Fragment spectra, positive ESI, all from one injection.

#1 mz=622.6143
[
[103.0392, 56] = C4H7O3+
[118.0501, 16] = C4H8NO3+
[267.2687, 104] = C18H35O+
[282.3160, 311] = C19H40N+
[296.3315, 20] = C20H42N+
[298.3109, 23] = C19H40NO+
[323.3314, 87] = C22H43O+
[324.3264, 35] = C21H42NO+
[352.3216, 17] = C22H42NO2+
[370.3323, 127] = C22H44NO3+
[398.3640, 15] = C24H48NO3+
[604.5847, 23]
[604.6591, 22]
[622.6110, 999] = precursor
]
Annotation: Tentative composition C40H80NO3+. A better scan would help confirm this. RT 4112 s.

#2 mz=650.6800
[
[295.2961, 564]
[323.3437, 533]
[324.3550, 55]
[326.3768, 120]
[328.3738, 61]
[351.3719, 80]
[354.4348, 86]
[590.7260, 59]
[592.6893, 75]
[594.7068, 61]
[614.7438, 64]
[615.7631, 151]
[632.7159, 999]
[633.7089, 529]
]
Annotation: Tentative composition C43H88NO2+. A better scan would help confirm this. RT 4062 s.

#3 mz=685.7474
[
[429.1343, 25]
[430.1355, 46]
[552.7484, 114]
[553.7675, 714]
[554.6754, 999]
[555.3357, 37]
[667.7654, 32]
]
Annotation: Reads as inorganic or metal-containing ion. A better scan would help confirm this. RT 4069 s.

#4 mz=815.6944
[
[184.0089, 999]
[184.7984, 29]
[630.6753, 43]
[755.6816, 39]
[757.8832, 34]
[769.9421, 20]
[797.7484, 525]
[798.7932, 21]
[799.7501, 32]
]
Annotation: Ion formula C47H96N2O6P+; adduct and structure open. A better scan would help confirm this. RT 4085 s.

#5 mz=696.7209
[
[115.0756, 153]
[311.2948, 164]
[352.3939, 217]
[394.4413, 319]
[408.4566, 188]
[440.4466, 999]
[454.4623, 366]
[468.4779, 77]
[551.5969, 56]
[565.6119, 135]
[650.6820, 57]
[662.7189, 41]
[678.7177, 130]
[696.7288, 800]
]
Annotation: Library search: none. Candidate ion formulas, none certain: C45H94NO3+ (score 0.31, explains 100%). RT 4047 s.

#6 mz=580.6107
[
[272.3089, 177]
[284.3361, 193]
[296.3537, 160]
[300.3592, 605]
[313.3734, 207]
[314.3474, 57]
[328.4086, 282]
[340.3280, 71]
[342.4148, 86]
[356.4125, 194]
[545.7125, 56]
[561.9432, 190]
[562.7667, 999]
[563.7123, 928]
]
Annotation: Reads as inorganic or metal-containing ion. A better scan would help confirm this. RT 4029 s.

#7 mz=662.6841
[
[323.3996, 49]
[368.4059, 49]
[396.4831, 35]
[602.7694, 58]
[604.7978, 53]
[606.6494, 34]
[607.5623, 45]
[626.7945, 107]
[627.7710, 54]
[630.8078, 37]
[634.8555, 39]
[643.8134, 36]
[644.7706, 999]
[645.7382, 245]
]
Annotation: Tentative composition C44H88NO2+. A better scan would help confirm this. RT 4033 s.

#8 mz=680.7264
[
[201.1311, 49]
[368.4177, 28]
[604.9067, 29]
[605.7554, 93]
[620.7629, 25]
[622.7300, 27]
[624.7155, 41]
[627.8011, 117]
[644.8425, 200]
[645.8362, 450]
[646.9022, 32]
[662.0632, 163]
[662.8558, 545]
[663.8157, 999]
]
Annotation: Reads as inorganic or metal-containing ion. A better scan would help confirm this. RT 4099 s.

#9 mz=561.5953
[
[95.0858, 672] = C7H11+
[97.1014, 520] = C7H13+
[109.1014, 860] = C8H13+
[111.1171, 351] = C8H15+
[113.0964, 151] = C7H13O+
[121.1014, 175] = C9H13+
[123.1171, 999] = C9H15+
[137.1327, 498] = C10H17+
[141.1275, 257] = C9H17O+
[151.1484, 307] = C11H19+
[165.1639, 234] = C12H21+
[264.2689, 252]
[292.3004, 853]
[293.3037, 199]
]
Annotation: Tentative composition C39H77O+. This ion alone may not settle the call. RT 4092 s.

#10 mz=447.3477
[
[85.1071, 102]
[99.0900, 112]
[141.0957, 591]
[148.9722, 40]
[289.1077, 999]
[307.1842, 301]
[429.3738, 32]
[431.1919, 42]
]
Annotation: Tentative composition C28H47O4+. A better scan would help confirm this. Some main peaks are unassigned, so the spectrum may be mixed. RT 4035 s.

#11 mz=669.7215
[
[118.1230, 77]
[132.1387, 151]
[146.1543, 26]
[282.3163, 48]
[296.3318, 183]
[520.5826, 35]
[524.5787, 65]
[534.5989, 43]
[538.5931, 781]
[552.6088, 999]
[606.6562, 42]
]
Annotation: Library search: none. No confident formula. Low-mass fragments fit 132.1387 C7H18NO+, 118.1230 C6H16NO+. RT 4052 s.

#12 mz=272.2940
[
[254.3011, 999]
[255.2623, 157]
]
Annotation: Ion formula C17H38NO+; adduct and structure open. A better scan would help confirm this. Some main peaks are unassigned, so the spectrum may be mixed. RT 4085 s.

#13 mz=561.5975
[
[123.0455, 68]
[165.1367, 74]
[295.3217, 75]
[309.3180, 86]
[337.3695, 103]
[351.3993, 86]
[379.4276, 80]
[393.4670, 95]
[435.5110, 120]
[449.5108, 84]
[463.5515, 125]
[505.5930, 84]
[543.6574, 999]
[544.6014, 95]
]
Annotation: Tentative composition C39H77O+. This ion alone may not settle the call. RT 4031 s.

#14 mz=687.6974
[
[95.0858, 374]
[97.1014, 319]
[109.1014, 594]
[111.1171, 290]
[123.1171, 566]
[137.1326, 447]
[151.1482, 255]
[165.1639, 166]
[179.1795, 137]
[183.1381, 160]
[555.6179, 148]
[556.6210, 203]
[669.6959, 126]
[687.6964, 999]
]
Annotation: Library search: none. Candidate ion formulas, none certain: C47H91O2+ (score 0.23, explains 91%). Low-mass fragments fit 151.1482 C11H19+, 137.1326 C10H17+, 123.1171 C9H15+, 111.1171 C8H15+, 109.1014 C8H13+, 97.1014 C7H13+, 95.0858 C7H11+. RT 4101 s.

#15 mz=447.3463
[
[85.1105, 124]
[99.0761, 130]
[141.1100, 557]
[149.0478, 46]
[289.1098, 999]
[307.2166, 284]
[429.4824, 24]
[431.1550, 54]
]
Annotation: Tentative composition C28H47O4+. A better scan would help confirm this. Some main peaks are unassigned, so the spectrum may be mixed. RT 4095 s.

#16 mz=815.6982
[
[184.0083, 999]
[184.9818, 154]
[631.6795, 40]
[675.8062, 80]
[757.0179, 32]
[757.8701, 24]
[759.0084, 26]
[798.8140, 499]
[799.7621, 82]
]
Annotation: Tentative composition C47H96N2O6P+. A better scan would help confirm this. RT 4038 s.

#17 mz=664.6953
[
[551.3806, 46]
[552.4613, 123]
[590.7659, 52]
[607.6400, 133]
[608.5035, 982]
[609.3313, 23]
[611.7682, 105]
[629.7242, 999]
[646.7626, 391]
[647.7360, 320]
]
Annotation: Tentative composition C44H90NO2+. A better scan would help confirm this. Some main peaks are unassigned, so the spectrum may be mixed. RT 4071 s.

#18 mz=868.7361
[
[267.2268, 40]
[285.2794, 72] = C18H37O2+
[521.5754, 28]
[547.6162, 61] = C39H79+
[549.5884, 999]
[550.2854, 40]
[569.5894, 96] = C37H77O3+
[595.5912, 115]
[597.6127, 140]
[603.6379, 47]
[623.6353, 80] = C41H83O3+
[833.8676, 34]
[851.2778, 77]
[851.8931, 507]
]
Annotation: Tentative composition C55H98NO6+. A better scan would help confirm this. RT 4114 s.

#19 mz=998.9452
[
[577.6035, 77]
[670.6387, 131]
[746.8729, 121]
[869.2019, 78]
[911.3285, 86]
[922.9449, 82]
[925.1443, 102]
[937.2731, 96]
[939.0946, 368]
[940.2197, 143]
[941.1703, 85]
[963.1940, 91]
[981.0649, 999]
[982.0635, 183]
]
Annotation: Tentative composition C65H124NO5+. A better scan would help confirm this. RT 4076 s.

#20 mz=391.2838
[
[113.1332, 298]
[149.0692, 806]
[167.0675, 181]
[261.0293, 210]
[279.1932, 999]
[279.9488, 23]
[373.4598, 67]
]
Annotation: Tentative composition C24H39O4+. A better scan would help confirm this. RT 4037 s.

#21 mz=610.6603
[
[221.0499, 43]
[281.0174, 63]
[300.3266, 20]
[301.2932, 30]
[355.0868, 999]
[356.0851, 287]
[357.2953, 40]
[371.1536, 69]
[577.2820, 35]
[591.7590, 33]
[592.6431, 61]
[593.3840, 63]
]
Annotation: Reads as siloxane background ion. A better scan would help confirm this. RT 4066 s.

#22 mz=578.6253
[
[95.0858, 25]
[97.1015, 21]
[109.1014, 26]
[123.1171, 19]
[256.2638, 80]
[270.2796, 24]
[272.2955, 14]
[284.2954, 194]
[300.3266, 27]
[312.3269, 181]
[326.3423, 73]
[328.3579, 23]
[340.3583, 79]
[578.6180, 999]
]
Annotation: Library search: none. Candidate ion formulas, none certain: C39H80NO+ (score 0.33, explains 94%). Low-mass fragments fit 123.1171 C9H15+, 109.1014 C8H13+, 97.1015 C7H13+, 95.0858 C7H11+. RT 4031 s.

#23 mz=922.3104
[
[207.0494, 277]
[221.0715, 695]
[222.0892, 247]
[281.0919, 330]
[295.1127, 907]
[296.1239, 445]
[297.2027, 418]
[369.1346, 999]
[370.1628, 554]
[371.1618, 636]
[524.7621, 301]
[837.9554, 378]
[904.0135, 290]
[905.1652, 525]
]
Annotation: Reads as siloxane background ion. A better scan would help confirm this. RT 4024 s.

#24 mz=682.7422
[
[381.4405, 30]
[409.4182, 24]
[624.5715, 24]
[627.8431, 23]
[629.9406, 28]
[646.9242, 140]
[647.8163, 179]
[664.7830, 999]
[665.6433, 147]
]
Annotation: Reads as inorganic or metal-containing ion. A better scan would help confirm this. RT 4093 s.

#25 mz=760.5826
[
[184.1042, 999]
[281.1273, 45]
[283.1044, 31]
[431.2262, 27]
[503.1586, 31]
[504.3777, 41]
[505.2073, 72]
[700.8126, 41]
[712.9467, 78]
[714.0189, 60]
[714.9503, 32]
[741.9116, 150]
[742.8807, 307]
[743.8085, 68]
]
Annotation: Tentative composition C42H83NO8P+. A better scan would help confirm this. Some main peaks are unassigned, so the spectrum may be mixed. RT 4082 s.

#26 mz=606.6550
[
[95.0857, 6]
[97.1014, 11] = C7H13+
[111.1170, 9]
[270.2794, 7]
[284.2952, 251] = C18H38NO+
[294.3157, 9]
[298.3112, 8]
[300.3263, 64] = C19H42NO+
[312.3264, 13] = C20H42NO+
[326.3418, 11] = C21H44NO+
[340.3579, 225] = C22H46NO+
[350.3779, 8]
[356.3890, 48] = C23H50NO+
[606.6553, 999] = precursor
]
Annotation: Tentative composition C41H84NO+. RT 4117 s.
Candidates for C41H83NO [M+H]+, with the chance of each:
CCCCCCCCCCCCCCCCCCCCCC(=O)NCCCCCCCCCCCCCCCCCCC (in silico) 7%
CCCCCCCCCCCCCCCCCCCCCCCNC(=O)CCCCCCCCCCCCCCCCC (in silico) 5%
something else 88%

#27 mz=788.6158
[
[184.0636, 999]
[185.0446, 28]
[524.5724, 22]
[603.6456, 281] = C42H83O+
[647.7721, 34]
[703.7302, 22]
[728.0015, 30]
[728.8284, 42]
[729.8185, 30]
[730.9269, 26]
[756.9056, 25]
[769.8820, 162]
[770.8528, 292]
[771.7939, 60]
]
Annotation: Tentative composition C44H87NO8P+. Likely class: Glycerophospholipids. RT 4070 s.

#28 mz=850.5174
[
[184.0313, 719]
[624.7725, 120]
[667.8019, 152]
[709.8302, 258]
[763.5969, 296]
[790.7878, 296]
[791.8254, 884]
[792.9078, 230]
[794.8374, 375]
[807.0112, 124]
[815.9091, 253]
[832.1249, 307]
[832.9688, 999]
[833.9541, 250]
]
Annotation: Tentative composition C46H77NO11P+. A better scan would help confirm this. RT 4024 s.

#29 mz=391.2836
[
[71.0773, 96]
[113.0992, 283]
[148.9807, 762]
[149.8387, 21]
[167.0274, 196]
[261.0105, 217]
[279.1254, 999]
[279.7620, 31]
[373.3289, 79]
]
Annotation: Tentative composition C24H39O4+. A better scan would help confirm this. Some main peaks are unassigned, so the spectrum may be mixed. RT 4100 s.

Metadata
Species: Homo sapiens
Instrument: LTQ Orbitrap Velos
Treatment: mock infection (control)
Material: primary lung fibroblasts
Time: 24 h
Method: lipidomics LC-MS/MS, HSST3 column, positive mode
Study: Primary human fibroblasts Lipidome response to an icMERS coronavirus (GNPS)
